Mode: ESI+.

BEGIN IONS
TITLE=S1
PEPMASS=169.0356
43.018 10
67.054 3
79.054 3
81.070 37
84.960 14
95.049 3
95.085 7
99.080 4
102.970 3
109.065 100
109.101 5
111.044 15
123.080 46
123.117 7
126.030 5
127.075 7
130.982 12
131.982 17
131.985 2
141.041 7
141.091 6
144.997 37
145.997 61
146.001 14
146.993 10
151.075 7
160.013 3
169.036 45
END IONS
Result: Best ion formula, uncertain: C5H5N4O3+. This spectrum alone may not be enough to confirm it. Much of the strong signal is not assigned to this ion. Eluted at 1.0 min.

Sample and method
Source given for the study: environmental samples
Extract: PPL solid-phase extraction
Method: laboratory 19
Material: algae extract
Data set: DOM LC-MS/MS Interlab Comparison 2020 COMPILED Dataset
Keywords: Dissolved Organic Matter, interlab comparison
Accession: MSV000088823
